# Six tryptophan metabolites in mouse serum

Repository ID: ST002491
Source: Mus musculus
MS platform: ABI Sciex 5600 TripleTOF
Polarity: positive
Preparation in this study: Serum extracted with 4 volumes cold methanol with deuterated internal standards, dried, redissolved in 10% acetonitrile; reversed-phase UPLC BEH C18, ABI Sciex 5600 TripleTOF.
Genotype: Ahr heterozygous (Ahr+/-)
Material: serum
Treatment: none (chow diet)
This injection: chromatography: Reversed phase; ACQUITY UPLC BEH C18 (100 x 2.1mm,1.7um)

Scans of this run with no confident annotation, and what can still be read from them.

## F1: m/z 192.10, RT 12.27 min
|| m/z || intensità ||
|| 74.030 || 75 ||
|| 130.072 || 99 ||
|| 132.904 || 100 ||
Likely inorganic or metal-containing ion. A better scan would help confirm this.

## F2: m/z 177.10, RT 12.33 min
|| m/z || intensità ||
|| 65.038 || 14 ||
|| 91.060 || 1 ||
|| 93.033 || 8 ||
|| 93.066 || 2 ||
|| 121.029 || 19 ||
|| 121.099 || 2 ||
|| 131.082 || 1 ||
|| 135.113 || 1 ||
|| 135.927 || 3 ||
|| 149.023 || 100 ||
Likely inorganic or metal-containing ion. A better scan would help confirm this.

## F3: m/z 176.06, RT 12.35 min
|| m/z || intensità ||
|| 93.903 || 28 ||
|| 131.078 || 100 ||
Likely inorganic or metal-containing ion. A better scan would help confirm this.

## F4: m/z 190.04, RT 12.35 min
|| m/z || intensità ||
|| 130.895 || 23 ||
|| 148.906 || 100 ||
Likely inorganic or metal-containing ion. A better scan would help confirm this.

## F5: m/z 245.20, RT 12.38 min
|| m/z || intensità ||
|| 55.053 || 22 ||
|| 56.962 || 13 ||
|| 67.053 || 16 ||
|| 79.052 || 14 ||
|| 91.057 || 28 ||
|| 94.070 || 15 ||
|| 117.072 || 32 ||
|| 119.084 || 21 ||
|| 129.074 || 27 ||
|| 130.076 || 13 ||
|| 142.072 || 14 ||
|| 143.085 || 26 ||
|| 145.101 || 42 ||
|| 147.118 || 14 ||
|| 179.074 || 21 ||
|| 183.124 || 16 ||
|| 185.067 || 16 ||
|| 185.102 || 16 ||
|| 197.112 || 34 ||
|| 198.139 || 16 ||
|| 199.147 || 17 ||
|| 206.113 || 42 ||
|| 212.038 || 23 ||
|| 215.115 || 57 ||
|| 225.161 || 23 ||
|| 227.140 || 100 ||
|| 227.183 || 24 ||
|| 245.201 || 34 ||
Low-mass fragments fit 145.101 C11H13+, 143.085 C11H11+. No confident formula. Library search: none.

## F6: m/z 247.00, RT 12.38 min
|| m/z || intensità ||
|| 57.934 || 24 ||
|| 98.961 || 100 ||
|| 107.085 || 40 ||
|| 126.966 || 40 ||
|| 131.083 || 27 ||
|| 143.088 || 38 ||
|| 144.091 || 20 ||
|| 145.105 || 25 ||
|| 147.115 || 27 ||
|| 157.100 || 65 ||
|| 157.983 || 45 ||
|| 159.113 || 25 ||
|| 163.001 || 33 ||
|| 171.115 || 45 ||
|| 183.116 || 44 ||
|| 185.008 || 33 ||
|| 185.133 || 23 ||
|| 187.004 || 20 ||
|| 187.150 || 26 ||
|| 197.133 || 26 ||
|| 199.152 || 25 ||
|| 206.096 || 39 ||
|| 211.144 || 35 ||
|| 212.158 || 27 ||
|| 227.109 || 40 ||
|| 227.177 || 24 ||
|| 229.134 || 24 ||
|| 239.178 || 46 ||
No confident formula. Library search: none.

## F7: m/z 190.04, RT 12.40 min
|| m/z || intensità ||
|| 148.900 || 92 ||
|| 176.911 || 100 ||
Likely inorganic or metal-containing ion. A better scan would help confirm this.

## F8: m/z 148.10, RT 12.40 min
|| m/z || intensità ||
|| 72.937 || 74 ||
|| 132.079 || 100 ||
Likely inorganic or metal-containing ion. A better scan would help confirm this.

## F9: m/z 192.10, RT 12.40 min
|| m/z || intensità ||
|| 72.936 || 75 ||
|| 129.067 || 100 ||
Likely inorganic or metal-containing ion. A better scan would help confirm this.

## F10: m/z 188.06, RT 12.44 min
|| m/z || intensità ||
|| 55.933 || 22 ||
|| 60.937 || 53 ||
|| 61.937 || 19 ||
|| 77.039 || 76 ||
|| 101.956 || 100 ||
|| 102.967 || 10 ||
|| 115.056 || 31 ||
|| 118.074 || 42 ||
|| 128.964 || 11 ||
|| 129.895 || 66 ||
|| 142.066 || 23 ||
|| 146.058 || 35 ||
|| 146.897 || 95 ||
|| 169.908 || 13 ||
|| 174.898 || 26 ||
Likely inorganic or metal-containing ion. A better scan would help confirm this.

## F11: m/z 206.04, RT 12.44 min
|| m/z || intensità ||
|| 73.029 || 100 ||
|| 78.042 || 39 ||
Likely inorganic or metal-containing ion. A better scan would help confirm this.

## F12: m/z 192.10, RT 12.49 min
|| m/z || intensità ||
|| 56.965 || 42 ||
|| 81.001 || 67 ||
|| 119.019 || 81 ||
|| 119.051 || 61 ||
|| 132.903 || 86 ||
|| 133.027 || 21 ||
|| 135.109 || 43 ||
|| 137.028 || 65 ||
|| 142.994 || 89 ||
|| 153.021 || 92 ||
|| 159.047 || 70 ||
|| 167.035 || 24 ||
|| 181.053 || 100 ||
Likely inorganic or metal-containing ion. A better scan would help confirm this.

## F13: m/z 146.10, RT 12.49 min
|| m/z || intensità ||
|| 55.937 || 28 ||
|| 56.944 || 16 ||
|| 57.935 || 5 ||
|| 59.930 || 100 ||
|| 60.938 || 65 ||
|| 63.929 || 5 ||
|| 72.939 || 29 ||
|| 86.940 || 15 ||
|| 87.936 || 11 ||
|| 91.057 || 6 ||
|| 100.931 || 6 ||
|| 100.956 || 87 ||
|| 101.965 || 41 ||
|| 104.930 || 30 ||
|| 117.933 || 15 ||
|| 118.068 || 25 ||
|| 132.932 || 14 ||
Likely inorganic or metal-containing ion.

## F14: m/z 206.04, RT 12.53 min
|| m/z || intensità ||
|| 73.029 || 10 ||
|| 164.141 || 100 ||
Likely inorganic or metal-containing ion. A better scan would help confirm this.

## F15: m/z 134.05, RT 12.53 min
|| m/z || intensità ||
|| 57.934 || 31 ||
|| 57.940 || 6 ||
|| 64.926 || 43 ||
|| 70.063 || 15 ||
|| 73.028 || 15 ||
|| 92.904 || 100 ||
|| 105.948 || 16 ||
Likely inorganic or metal-containing ion.

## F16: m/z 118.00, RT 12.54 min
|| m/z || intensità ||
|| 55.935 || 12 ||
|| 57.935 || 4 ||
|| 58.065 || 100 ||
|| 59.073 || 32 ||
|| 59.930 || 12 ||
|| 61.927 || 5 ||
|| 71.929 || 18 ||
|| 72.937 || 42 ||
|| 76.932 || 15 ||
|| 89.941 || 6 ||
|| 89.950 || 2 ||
Likely inorganic or metal-containing ion.

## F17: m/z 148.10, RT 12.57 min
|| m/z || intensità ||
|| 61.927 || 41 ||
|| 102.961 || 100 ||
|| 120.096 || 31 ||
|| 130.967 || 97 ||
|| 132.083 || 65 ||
Likely inorganic or metal-containing ion. A better scan would help confirm this.

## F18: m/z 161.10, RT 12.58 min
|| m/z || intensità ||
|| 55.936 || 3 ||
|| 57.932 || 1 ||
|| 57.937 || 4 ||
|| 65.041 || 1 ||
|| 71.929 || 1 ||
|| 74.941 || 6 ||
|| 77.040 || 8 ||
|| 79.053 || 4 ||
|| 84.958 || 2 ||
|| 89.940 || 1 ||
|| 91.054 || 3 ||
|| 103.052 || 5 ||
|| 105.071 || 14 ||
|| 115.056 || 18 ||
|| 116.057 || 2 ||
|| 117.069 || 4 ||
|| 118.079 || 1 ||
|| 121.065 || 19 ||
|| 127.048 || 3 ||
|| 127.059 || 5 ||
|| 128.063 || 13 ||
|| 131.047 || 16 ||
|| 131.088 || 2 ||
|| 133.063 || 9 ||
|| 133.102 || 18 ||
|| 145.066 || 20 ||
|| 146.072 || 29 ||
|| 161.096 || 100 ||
Likely inorganic or metal-containing ion. A better scan would help confirm this.

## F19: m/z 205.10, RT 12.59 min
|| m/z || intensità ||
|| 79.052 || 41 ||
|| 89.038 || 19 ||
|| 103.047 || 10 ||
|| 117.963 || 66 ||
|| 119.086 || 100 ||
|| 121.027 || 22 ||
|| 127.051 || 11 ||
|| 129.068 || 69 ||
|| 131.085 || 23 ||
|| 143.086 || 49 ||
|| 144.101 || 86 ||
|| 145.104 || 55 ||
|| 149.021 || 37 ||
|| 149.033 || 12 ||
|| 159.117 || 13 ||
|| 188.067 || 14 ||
Low-mass fragments fit 143.086 C11H11+, 89.038 C7H5+. No confident formula. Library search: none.
